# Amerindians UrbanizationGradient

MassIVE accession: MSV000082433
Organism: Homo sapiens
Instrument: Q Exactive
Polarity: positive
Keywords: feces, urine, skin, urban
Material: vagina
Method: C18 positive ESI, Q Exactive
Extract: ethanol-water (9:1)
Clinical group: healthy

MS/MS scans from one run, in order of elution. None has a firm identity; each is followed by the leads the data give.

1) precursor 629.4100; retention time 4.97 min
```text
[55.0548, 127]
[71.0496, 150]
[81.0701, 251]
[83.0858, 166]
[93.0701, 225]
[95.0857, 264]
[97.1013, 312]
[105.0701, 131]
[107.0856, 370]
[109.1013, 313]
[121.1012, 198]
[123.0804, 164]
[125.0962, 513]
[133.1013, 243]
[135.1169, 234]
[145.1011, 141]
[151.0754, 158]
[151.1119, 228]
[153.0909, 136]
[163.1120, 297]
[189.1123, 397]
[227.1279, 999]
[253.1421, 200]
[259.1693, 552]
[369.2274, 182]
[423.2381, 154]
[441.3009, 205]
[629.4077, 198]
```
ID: Small ions: 145.1011 C11H13+, 135.1169 C10H15+, 109.1013 C8H13+, 107.0856 C8H11+, 105.0701 C8H9+, 97.1013 C7H13+, 95.0857 C7H11+, 93.0701 C7H9+, 83.0858 C6H11+, 81.0701 C6H9+, 71.0496 C4H7O+, 55.0548 C4H7+.

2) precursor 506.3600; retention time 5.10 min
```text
[60.0812, 37]
[67.0546, 61] = C5H7+
[69.0703, 36]
[81.0701, 84] = C6H9+
[83.0858, 31]
[86.0966, 110] = C5H12N+
[88.0394, 67] = C3H6NO2+
[93.0700, 31]
[95.0856, 77] = C7H11+
[97.1013, 25]
[104.1070, 999] = C5H14NO+
[107.0856, 34]
[109.1012, 47] = C8H13+
[121.1012, 29]
[123.1168, 22]
[124.9999, 51] = C2H6O4P+
[125.0961, 22]
[184.0734, 128] = C5H15NO4P+
[364.2931, 31]
[365.2682, 222]
[366.2721, 24]
[506.3612, 111] = C26H53NO6P+ (precursor)
```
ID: Likely the lipid LPC O-18:2 (C26H52NO6P, [M+H]+).

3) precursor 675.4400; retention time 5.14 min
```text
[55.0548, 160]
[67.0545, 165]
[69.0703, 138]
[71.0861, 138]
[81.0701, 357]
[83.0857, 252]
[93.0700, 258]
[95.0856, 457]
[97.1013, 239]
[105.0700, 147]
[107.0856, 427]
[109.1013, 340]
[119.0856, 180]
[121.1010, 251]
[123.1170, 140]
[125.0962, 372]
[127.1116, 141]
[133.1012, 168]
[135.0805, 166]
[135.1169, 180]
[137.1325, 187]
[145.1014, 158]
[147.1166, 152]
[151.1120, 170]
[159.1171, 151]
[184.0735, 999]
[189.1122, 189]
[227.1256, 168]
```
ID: Small ions: 159.1171 C12H15+, 147.1166 C11H15+, 145.1014 C11H13+, 137.1325 C10H17+, 135.1169 C10H15+, 123.1170 C9H15+, 119.0856 C9H11+, 109.1013 C8H13+, 107.0856 C8H11+, 105.0700 C8H9+, 97.1013 C7H13+, 95.0856 C7H11+, 93.0700 C7H9+, 83.0857 C6H11+, 81.0701 C6H9+, 71.0861 C5H11+, 69.0703 C5H9+, 67.0545 C5H7+, 55.0548 C4H7+.

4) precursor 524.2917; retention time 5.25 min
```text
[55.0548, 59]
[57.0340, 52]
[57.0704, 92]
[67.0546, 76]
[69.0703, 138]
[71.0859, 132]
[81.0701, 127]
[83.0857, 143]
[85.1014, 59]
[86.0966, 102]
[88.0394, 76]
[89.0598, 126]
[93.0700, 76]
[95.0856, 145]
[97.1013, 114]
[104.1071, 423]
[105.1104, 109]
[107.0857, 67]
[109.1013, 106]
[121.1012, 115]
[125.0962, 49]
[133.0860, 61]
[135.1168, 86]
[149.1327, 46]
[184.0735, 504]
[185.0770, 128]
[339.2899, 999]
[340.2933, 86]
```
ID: Small ions: 135.1168 C10H15+, 109.1013 C8H13+, 107.0857 C8H11+, 104.1071 C5H14NO+, 97.1013 C7H13+, 95.0856 C7H11+, 93.0700 C7H9+, 89.0598 C4H9O2+, 88.0394 C3H6NO2+, 86.0966 C5H12N+, 85.1014 C6H13+, 83.0857 C6H11+, 81.0701 C6H9+, 71.0859 C5H11+, 69.0703 C5H9+, 67.0546 C5H7+, 57.0704 C4H9+, 57.0340 C3H5O+, 55.0548 C4H7+.

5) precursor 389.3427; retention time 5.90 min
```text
[57.0341, 393] = C3H5O+
[57.0704, 983] = C4H9+
[69.0703, 542] = C5H9+
[71.0859, 999] = C5H11+
[81.0701, 962] = C6H9+
[83.0855, 391] = C6H11+
[85.1013, 792] = C6H13+
[93.0699, 401] = C7H9+
[95.0857, 853] = C7H11+
[97.0650, 381] = C6H9O+
[97.1012, 316] = C7H13+
[105.0701, 344] = C8H9+
[107.0856, 766] = C8H11+
[109.1012, 528] = C8H13+
[111.0805, 225] = C7H11O+
[121.1013, 594]
[123.1167, 385] = C9H15+
[133.1011, 359]
[135.1166, 727] = C10H15+
[137.0957, 363] = C9H13O+
[149.1326, 388] = C11H17+
[163.1481, 417] = C12H19+
[177.1639, 236] = C13H21+
[237.2214, 505] = C16H29O+ (loss of C10H16O)
[261.2567, 290] = C19H33+ (loss of C7H12O2)
[327.2882, 331]
[353.3206, 419] = C26H41+ (loss of 2 H2O)
[371.3318, 904] = C26H43O+ (loss of H2O)
```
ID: Ion formula probably C26H45O2+.

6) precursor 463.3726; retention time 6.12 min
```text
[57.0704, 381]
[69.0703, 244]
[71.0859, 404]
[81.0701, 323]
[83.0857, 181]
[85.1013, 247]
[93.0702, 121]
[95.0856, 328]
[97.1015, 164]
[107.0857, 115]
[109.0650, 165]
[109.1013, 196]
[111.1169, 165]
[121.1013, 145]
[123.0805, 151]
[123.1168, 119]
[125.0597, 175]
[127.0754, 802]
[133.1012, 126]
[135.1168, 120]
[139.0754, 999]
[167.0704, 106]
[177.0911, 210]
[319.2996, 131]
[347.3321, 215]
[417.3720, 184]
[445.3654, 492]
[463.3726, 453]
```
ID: Formula candidates: C24H51N2O6+ (92% of fragment height). Small ions: 135.1168 C10H15+, 123.1168 C9H15+, 111.1169 C8H15+, 109.1013 C8H13+, 107.0857 C8H11+, 97.1015 C7H13+, 95.0856 C7H11+, 93.0702 C7H9+, 85.1013 C6H13+, 83.0857 C6H11+, 81.0701 C6H9+, 71.0859 C5H11+, 69.0703 C5H9+, 57.0704 C4H9+.

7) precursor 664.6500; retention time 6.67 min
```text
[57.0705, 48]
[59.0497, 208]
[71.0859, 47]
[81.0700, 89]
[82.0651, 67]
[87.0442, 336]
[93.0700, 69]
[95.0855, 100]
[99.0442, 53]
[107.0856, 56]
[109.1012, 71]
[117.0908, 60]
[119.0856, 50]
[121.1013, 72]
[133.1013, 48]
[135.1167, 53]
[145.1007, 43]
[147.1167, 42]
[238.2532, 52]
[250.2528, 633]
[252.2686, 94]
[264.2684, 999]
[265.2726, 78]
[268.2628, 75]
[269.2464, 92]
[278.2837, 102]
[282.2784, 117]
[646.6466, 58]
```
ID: Small ions: 135.1167 C10H15+, 119.0856 C9H11+, 109.1012 C8H13+, 107.0856 C8H11+, 95.0855 C7H11+, 93.0700 C7H9+, 87.0442 C4H7O2+, 82.0651 C5H8N+, 81.0700 C6H9+, 59.0497 C3H7O+.

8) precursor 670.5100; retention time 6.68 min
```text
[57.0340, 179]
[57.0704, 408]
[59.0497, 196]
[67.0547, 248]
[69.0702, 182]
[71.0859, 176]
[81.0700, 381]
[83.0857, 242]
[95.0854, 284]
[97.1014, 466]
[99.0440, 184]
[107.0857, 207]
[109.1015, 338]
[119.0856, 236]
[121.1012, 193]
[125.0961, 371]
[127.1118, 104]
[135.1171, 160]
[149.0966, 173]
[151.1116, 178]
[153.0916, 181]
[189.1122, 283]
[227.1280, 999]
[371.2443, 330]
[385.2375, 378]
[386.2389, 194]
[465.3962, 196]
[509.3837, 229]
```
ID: Formula candidates: C38H72NO6S+ (94% of fragment height). Small ions: 149.0966 C10H13O+, 135.1171 C10H15+, 119.0856 C9H11+, 109.1015 C8H13+, 107.0857 C8H11+, 97.1014 C7H13+, 95.0854 C7H11+, 83.0857 C6H11+, 81.0700 C6H9+, 71.0859 C5H11+, 69.0702 C5H9+, 67.0547 C5H7+, 59.0497 C3H7O+, 57.0704 C4H9+, 57.0340 C3H5O+.

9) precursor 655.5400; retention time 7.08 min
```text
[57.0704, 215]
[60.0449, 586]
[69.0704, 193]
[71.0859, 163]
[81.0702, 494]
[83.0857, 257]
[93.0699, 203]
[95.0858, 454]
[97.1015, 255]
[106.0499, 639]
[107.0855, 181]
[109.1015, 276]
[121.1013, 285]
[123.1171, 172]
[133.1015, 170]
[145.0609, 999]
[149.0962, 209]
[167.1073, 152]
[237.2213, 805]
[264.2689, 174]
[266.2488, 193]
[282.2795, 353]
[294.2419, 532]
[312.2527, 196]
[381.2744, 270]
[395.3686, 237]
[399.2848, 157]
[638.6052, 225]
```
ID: Formula candidates: C41H71N2O4+ (96% of fragment height). Small ions: 145.0609 C5H9N2O3+, 123.1171 C9H15+, 109.1015 C8H13+, 107.0855 C8H11+, 106.0499 C3H8NO3+, 97.1015 C7H13+, 95.0858 C7H11+, 93.0699 C7H9+, 83.0857 C6H11+, 81.0702 C6H9+, 71.0859 C5H11+, 69.0704 C5H9+, 60.0449 C2H6NO+, 57.0704 C4H9+.

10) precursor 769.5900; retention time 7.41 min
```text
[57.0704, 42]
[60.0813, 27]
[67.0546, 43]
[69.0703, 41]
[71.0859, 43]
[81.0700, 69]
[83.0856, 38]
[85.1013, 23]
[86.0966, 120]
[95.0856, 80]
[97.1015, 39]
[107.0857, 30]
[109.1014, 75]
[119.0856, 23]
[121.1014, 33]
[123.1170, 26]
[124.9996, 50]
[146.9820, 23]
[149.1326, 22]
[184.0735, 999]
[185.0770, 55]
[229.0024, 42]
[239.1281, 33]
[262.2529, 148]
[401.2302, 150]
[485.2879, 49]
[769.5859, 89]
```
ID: Small ions: 109.1014 C8H13+, 95.0856 C7H11+, 86.0966 C5H12N+, 81.0700 C6H9+.

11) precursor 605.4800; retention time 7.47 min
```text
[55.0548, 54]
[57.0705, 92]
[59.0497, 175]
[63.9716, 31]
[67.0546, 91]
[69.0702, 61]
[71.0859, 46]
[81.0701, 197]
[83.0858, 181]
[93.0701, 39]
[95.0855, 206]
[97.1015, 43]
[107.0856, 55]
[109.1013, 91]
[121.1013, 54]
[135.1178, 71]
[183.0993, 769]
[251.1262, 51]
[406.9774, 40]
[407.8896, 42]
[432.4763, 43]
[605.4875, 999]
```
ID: Small ions: 135.1178 C10H15+, 109.1013 C8H13+, 107.0856 C8H11+, 97.1015 C7H13+, 95.0855 C7H11+, 93.0701 C7H9+, 83.0858 C6H11+, 81.0701 C6H9+, 71.0859 C5H11+, 69.0702 C5H9+, 67.0546 C5H7+, 59.0497 C3H7O+, 57.0705 C4H9+, 55.0548 C4H7+.

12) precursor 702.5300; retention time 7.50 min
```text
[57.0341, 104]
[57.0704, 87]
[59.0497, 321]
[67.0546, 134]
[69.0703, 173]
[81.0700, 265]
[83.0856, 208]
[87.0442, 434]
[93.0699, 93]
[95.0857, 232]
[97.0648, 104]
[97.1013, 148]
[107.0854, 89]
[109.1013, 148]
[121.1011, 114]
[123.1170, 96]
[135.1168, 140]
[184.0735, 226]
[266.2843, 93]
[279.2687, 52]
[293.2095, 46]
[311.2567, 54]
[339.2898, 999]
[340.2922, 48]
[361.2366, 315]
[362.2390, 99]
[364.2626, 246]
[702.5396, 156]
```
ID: Formula candidates: C42H72NO7+ (97% of fragment height). Top candidate: [M+H]+ of C42H71NO7. Assuming C42H72NO7+: fragments: 364.2626 C25H34NO+, 361.2366 C22H33O4+, 339.2898 C21H39O3+, 311.2567 C19H35O3+, 293.2095 C18H29O3+, 279.2687 C19H35O+, 266.2843 C18H36N+, 135.1168 C10H15+, 123.1170 C9H15+, 109.1013 C8H13+, 107.0854 C8H11+, 97.1013 C7H13+, 97.0648 C6H9O+, 95.0857 C7H11+, 93.0699 C7H9+, 87.0442 C4H7O2+, 83.0856 C6H11+, 81.0700 C6H9+, 69.0703 C5H9+, 67.0546 C5H7+, 59.0497 C3H7O+, 57.0704 C4H9+, 57.0341 C3H5O+.

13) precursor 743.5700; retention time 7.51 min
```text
[57.0704, 83] = C4H9+
[59.0497, 32]
[69.0701, 31]
[71.0860, 40] = C5H11+
[81.0702, 159] = C6H9+
[83.0855, 37]
[86.0967, 120] = C5H12N+
[87.0443, 36]
[95.0856, 120] = C7H11+
[97.1014, 39]
[107.0855, 40]
[109.1012, 101] = C8H13+
[119.0851, 38]
[123.1168, 37]
[133.1012, 41]
[135.1170, 36]
[149.1328, 35]
[184.0736, 999] = C5H15NO4P+
[185.0769, 42]
[319.2254, 46] = C20H31O3+
[321.2040, 40]
[321.2411, 77] = C20H33O3+
[331.1872, 42]
[347.1835, 33]
[395.3669, 88] = C29H47+
[403.2460, 270]
[417.2249, 87]
[743.5656, 227] = C41H80N2O7P+ (precursor)
```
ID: Ion formula probably C41H80N2O7P+. Another ion of the same compound would help confirm this.

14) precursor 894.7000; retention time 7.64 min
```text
[55.0548, 30]
[57.0341, 32]
[57.0705, 114] = C4H9+
[69.0339, 33]
[69.0703, 64] = C5H9+
[71.0860, 114] = C5H11+
[81.0701, 114] = C6H9+
[83.0857, 67] = C6H11+
[85.0287, 157] = C4H5O2+
[85.1015, 79] = C6H13+
[91.0392, 61] = C3H7O3+
[93.0701, 37]
[95.0856, 171] = C7H11+
[97.0286, 36]
[97.1015, 59] = C7H13+
[99.0444, 29]
[107.0858, 71] = C8H11+
[109.1015, 96] = C8H13+
[121.1008, 57]
[123.1168, 60] = C9H15+
[127.0388, 112] = C6H7O3+
[133.1011, 32]
[135.1167, 31]
[145.0495, 75] = C6H9O4+
[277.2531, 33]
[313.2732, 999] = C19H37O3+
[314.2772, 99]
[447.3463, 30]
```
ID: Likely the lipid HexCer 44:1;O4 (C50H97NO10, [M+Na]+). Another ion of the same compound would help confirm this.

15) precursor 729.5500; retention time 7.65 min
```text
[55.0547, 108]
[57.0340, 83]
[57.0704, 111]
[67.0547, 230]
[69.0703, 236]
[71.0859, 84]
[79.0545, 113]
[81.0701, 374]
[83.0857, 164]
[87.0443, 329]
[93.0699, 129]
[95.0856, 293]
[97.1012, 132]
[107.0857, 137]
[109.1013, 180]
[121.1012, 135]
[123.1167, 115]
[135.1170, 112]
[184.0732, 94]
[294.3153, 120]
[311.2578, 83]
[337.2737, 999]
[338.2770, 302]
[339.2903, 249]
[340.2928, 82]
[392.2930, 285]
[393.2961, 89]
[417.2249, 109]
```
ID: Small ions: 135.1170 C10H15+, 123.1167 C9H15+, 109.1013 C8H13+, 107.0857 C8H11+, 97.1012 C7H13+, 95.0856 C7H11+, 93.0699 C7H9+, 87.0443 C4H7O2+, 83.0857 C6H11+, 81.0701 C6H9+, 79.0545 C6H7+, 71.0859 C5H11+, 69.0703 C5H9+, 67.0547 C5H7+, 57.0704 C4H9+, 57.0340 C3H5O+, 55.0547 C4H7+.

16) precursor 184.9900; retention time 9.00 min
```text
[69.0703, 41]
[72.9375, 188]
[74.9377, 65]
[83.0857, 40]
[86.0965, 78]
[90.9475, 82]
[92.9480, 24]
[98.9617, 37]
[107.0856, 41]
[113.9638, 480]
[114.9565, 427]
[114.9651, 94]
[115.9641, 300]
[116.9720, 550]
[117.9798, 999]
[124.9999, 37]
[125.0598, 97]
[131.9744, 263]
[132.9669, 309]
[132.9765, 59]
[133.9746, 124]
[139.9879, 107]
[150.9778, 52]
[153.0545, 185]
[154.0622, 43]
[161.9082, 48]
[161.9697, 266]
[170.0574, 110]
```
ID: Likely inorganic or metal-containing ion.
